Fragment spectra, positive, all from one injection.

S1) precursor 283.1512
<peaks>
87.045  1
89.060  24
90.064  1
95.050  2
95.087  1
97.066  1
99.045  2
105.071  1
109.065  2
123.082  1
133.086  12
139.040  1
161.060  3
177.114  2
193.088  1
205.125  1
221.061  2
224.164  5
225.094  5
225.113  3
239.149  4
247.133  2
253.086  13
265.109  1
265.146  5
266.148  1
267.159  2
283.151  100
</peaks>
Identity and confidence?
Tentative composition C13H24NaO5+. Elutes at 1.7 min.

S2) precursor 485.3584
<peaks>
84.081  6 = C5H10N+ tetrahydropyridinium (piperidine type)
102.092  100 = C5H12NO+
103.095  5
123.117  7 = C9H15+
128.107  7 = C7H14NO+
140.068  5
184.170  32 = C11H22NO+
185.173  4
202.107  6 = C9H16NO4+
302.195  13 = C15H28NO5+ (loss of C11H21NO)
385.268  5
485.358  90 = C26H49N2O6+ precursor
</peaks>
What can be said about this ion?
[M+H]+ of C26H48N2O6, probably CC1(C)CC(OC(=O)CCC(=O)OC2CC(C)(C)N(CCO)C(C)(C)C2)CC(C)(C)N1CCO. Class: Piperidines. Estimated probability 0.71. Elutes at 1.7 min.
Candidates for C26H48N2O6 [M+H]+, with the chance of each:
CC1(C)CC(OC(=O)CCC(=O)OC2CC(C)(C)N(CCO)C(C)(C)C2)CC(C)(C)N1CCO (71%)
CCON1C(C)(C)CC(OC(=O)CCC(=O)OC2CC(C)(C)N(OCC)C(C)(C)C2)CC1(C)C (4%)
other (25%)

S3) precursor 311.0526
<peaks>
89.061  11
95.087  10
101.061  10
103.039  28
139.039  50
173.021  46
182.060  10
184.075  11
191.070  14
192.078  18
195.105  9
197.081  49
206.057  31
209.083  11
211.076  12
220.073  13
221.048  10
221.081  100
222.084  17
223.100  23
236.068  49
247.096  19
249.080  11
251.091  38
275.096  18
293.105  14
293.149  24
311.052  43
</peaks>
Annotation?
Ion formula C15H12NaO6+; adduct and structure open. Another ion of the same compound would help confirm this. Elutes at 1.8 min.

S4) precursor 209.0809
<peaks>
93.070  6 = C7H9+ (loss of C4H4O4)
95.050  16 = C6H7O+ (loss of C5H6O3)
95.086  5 = C7H11+ (loss of C4H2O4)
99.044  45 = C5H7O2+ (loss of C6H6O2)
105.070  4 = C8H9+ (loss of C3H4O4)
107.086  5 = C8H11+ (loss of C3H2O4)
109.065  14 = C7H9O+ (loss of C4H4O3)
119.086  4 = C9H11+ (loss of C2H2O4)
121.065  5 = C8H9O+ (loss of C3H4O3)
123.081  8 = C8H11O+ (loss of C3H2O3)
125.060  4
133.101  6
135.080  9 = C9H11O+ (loss of C2H2O3)
149.060  9 = C9H9O2+ (loss of C2H4O2)
149.096  6
151.075  8 = C9H11O2+ (loss of C2H2O2)
151.112  7
153.091  7 = C9H13O2+ (loss of C2O2)
163.039  4 = C9H7O3+ (loss of C2H6O)
166.062  20 = C9H10O3+•
169.122  14
178.062  55 = C10H10O3+•
179.034  21 = C9H7O4+ (loss of C2H6)
179.066  8
181.086  18 = C10H13O3+ (loss of CO)
194.057  100 = C10H10O4+•
195.061  15
209.080  39 = C11H13O4+ precursor
</peaks>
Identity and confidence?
Likely formula C11H12O4 ([M+H]+, ion C11H13O4+). Estimated probability 0.82. Elutes at 1.8 min.
Candidates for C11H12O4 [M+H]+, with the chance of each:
4,6,7-trimethoxy-1-benzofuran, COc1cc(OC)c2ccoc2c1OC (21%)
4,5,7-trimethoxy-2-benzofuran, COc1cc(OC)c2cocc2c1OC (4%)
4,5,6-trimethoxy-1-benzofuran, COc1cc2occc2c(OC)c1OC (4%)
other (71%)

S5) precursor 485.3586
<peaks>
84.081  5 = C5H10N+ tetrahydropyridinium (piperidine type)
102.092  100 = C5H12NO+
103.095  6
123.117  9 = C9H15+
128.107  5 = C7H14NO+
184.170  9 = C11H22NO+
302.196  14 = C15H28NO5+ (loss of C11H21NO)
485.358  76 = C26H49N2O6+ precursor
</peaks>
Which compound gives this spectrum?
[M+H]+ of C26H48N2O6, probably CC1(C)CC(OC(=O)CCC(=O)OC2CC(C)(C)N(CCO)C(C)(C)C2)CC(C)(C)N1CCO. Estimated probability 0.72. Elutes at 1.8 min.
Candidates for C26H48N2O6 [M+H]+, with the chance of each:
CC1(C)CC(OC(=O)CCC(=O)OC2CC(C)(C)N(CCO)C(C)(C)C2)CC(C)(C)N1CCO (72%)
CCON1C(C)(C)CC(OC(=O)CCC(=O)OC2CC(C)(C)N(OCC)C(C)(C)C2)CC1(C)C (4%)
other (24%)

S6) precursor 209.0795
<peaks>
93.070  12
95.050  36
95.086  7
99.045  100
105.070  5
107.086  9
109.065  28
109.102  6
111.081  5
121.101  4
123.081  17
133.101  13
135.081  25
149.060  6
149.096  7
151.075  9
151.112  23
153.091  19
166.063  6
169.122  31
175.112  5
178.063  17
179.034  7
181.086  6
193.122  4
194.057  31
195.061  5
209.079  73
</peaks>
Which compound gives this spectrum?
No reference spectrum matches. No formula scored well. Neutral losses: C2H2O3 to 135.081. Fragments with one fitting formula: 123.081 C8H11O+, 111.081 C7H11O+, 109.102 C8H13+, 109.065 C7H9O+, 107.086 C8H11+, 105.070 C8H9+, 99.045 C5H7O2+, 95.086 C7H11+, 95.050 C6H7O+, 93.070 C7H9+. Elutes at 1.9 min.

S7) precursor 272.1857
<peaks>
81.070  12 = C6H9+ (loss of C8H17NO4)
84.081  7 = C5H10N+ (loss of C9H16O4)
95.050  9 = C6H7O+ (loss of C8H19NO3)
95.086  5 = C7H11+ (loss of C7H15NO4)
98.976  2
99.044  9 = C5H7O2+ (loss of C9H19NO2)
109.065  5 = C7H9O+ (loss of C7H17NO3)
115.039  5 = C5H7O3+ (loss of C9H19NO)
123.117  27 = C9H15+ (loss of C5H11NO4)
124.120  4
135.080  2 = C9H11O+ (loss of C5H15NO3)
140.143  10 = C9H18N+ (loss of C5H8O4)
145.050  4 = C6H9O4+ (loss of C8H17N)
151.112  4 = C10H15O+ (loss of C4H11NO3)
153.091  22 = C9H13O2+ (loss of C5H13NO2)
158.996  3
169.122  4 = C10H17O2+ (loss of C4H9NO2)
171.125  9
184.047  4
193.051  7
202.107  8 = C9H16NO4+ (loss of C5H10)
210.149  4 = C12H20NO2+ (loss of C2H6O2)
211.133  20 = C12H19O3+ (loss of C2H7NO)
228.159  8 = C12H22NO3+ (loss of C2H4O)
229.147  3
258.170  3 = C13H24NO4+ (loss of CH2)
265.073  3
272.185  100 = C14H26NO4+ precursor
</peaks>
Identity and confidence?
Tentative composition C14H26NO4+. Estimated probability 0.81. Elutes at 1.9 min.

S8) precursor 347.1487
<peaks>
116.035  4
183.080  3
185.081  6 = C9H13O4+ (loss of C10H10O2)
211.075  100 = C14H11O2+ (loss of C5H12O4)
212.079  18
225.091  14 = C15H13O2+ (loss of C4H10O4)
233.096  3
249.091  3
251.106  11 = C17H15O2+ (loss of C2H8O4)
253.086  19 = C16H13O3+ (loss of C3H10O3)
254.089  4
257.096  7 = C19H13O+ (loss of H10O5)
269.117  5 = C17H17O3+ (loss of C2H6O3)
275.106  14 = C19H15O2+ (loss of H8O4)
276.110  3
293.117  6 = C19H17O3+ (loss of 3 H2O)
311.127  8 = C19H19O4+ (loss of 2 H2O)
</peaks>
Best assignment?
Tentatively Oc1ccc2cc1-c1cc(ccc1O)CC(O)C(O)CC(O)C(O)C2 or a related isomer (C19H22O6, [M+H]+). Estimated probability 0.51. Elutes at 2.0 min.
Candidates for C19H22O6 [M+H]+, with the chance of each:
Oc1ccc2cc1-c1cc(ccc1O)CC(O)C(O)CC(O)C(O)C2 (35%)
Oc1ccc2cc1-c1cc(ccc1O)CC(O)C(O)C(O)CC(O)C2 (11%)
other (54%)

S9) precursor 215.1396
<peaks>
81.070  3
85.040  14 = C3H5N2O+ (loss of C7H14O2)
86.061  16 = C4H8NO+ (loss of C6H11NO2)
87.045  11 = C4H7O2+ (loss of C6H12N2O)
93.070  3
95.086  19 = C7H11+ (loss of C3H8N2O3)
98.060  3 = C5H8NO+ (loss of C5H11NO2)
99.044  3 = C5H7O2+ (loss of C5H12N2O)
109.101  9 = C8H13+ (loss of C2H6N2O3)
111.081  3
130.123  7 = C7H16NO+ (loss of C3H3NO2)
137.096  4 = C9H13O+ (loss of CH6N2O2)
152.016  4
154.123  8 = C9H16NO+ (loss of CH3NO2)
155.107  83 = C9H15O2+ (loss of CH4N2O)
156.110  10
169.973  4
181.086  4
198.149  47
199.152  3
215.139  100 = C10H19N2O3+ precursor
</peaks>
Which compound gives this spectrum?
[M+H]+ of C10H18N2O3; best candidate, uncertain: Dethiobiotin, CC1NC(=O)NC1CCCCCC(=O)O. Estimated probability 0.61. Elutes at 2.0 min.
Candidates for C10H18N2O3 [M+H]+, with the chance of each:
Dethiobiotin, CC1NC(=O)NC1CCCCCC(=O)O (61%)
other (39%)

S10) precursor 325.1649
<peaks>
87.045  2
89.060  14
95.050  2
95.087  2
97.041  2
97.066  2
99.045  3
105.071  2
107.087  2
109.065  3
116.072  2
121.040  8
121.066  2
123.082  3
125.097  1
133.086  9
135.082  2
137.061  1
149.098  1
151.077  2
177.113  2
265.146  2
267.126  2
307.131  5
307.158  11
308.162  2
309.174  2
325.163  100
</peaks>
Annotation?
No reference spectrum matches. No formula scored well. Fragments with one fitting formula: 109.065 C7H9O+, 99.045 C5H7O2+, 89.060 C4H9O2+. Elutes at 2.0 min.

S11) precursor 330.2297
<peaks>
81.070  5 = C6H9+
84.081  6 = C5H10N+
85.040  3
85.065  5 = C5H9O+
86.097  3
99.044  7 = C5H7O2+
101.024  4
102.092  9 = C5H12NO+
116.071  8 = C5H10NO2+
123.044  10 = C7H7O2+
123.117  10 = C9H15+
129.055  6 = C6H9O3+
130.123  15 = C7H16NO+
149.060  6 = C9H9O2+ (loss of C8H23NO3)
151.039  4
169.049  31 = C8H9O4+ (loss of C9H23NO)
173.081  16 = C8H13O4+ (loss of C9H19NO)
177.067  22
189.111  3
190.107  19 = C8H16NO4+ (loss of C9H16O)
200.103  11
210.149  4 = C12H20NO2+ (loss of C5H12O3)
228.159  100 = C12H22NO3+ (loss of C5H10O2)
229.162  9
230.138  78 = C11H20NO4+ (loss of C6H12O)
231.142  11
287.080  23
330.228  98 = C17H32NO5+ precursor
</peaks>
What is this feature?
Tentative composition C17H32NO5+. Estimated probability 0.64. Elutes at 2.0 min.

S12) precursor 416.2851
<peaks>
87.045  4
89.060  100 = C4H9O2+
90.064  5
133.086  93
134.089  7
177.112  36 = C8H17O4+
178.115  4
221.138  7 = C10H21O5+ (loss of C8H21NO4)
283.175  5 = C12H27O7+ (loss of C6H15NO2)
327.201  6 = C14H31O8+ (loss of C4H11NO)
371.227  64 = C16H35O9+ (loss of C2H7N)
372.231  14
416.285  15 = C18H42NO9+ precursor
</peaks>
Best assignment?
Likely formula C18H38O9 ([M+NH4]+, ion C18H42NO9+). Class: Organooxygen compounds. Estimated probability 0.84. Elutes at 2.0 min.
Candidates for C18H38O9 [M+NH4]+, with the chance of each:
3,6,9,12,15,18,21,24-octaoxahexacosan-1-ol, CCOCCOCCOCCOCCOCCOCCOCCOCCO (41%)
other (59%)

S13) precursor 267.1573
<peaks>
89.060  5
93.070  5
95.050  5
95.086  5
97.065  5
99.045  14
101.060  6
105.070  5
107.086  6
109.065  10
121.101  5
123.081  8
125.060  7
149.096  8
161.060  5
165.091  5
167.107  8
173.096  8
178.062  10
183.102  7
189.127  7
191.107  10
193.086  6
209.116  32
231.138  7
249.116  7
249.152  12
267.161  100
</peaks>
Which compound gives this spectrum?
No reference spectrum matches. No formula scored well. Neutral losses: 2 H2O to 231.138. Fragments with one fitting formula: 101.060 C5H9O2+, 99.045 C5H7O2+, 97.065 C6H9O+, 95.086 C7H11+, 89.060 C4H9O2+. Elutes at 2.1 min.

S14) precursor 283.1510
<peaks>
81.070  1 = C6H9+
89.060  3 = C4H9O2+ (loss of C9H15NaO3)
93.070  1 = C7H9+ (loss of C6H15NaO5)
95.050  2 = C6H7O+ (loss of C7H17NaO4)
95.086  1 = C7H11+ (loss of C6H13NaO5)
99.044  4 = C5H7O2+ (loss of C8H17NaO3)
101.060  1 = C5H9O2+ (loss of C8H15NaO3)
107.086  1 = C8H11+ (loss of C5H13NaO5)
109.065  2 = C7H9O+ (loss of C6H15NaO4)
121.029  1 = C7H5O2+ (loss of C6H19NaO3)
123.081  1 = C8H11O+ (loss of C5H13NaO4)
125.060  1 = C7H9O2+ (loss of C6H15NaO3)
133.086  1
143.094  1
149.096  1 = C10H13O+ (loss of C3H11NaO4)
151.075  1 = C9H11O2+ (loss of C4H13NaO3)
165.090  1 = C10H13O2+ (loss of C3H11NaO3)
168.078  1
193.086  1
196.073  2
205.122  2 = C13H17O2+ (loss of H7NaO3)
207.101  1 = C10H16NaO3+ (loss of C3H8O2)
209.117  1 = C12H17O3+ (loss of CH7NaO2)
211.096  1
247.132  2
265.141  21 = C13H22NaO4+ (loss of H2O)
266.145  4
283.151  100 = C13H24NaO5+ precursor
</peaks>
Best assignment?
Likely formula C13H24O5 ([M+Na]+, ion C13H24NaO5+). Estimated probability 0.83. Elutes at 2.1 min.

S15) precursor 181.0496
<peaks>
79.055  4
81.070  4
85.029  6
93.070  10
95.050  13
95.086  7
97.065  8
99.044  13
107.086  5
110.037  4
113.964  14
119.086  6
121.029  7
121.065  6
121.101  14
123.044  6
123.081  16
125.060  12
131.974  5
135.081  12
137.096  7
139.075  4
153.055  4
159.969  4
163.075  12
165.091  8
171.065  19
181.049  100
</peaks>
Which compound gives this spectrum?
Ion formula C9H9O4+; adduct and structure open. Elutes at 2.1 min.

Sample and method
Source given for the study: environmental samples
Instrument: Q Exactive
Preparation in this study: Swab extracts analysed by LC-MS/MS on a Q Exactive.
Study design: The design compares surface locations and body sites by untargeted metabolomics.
Run details: material: car surface swab; area: driver
Title: MS Human habitat Group 3
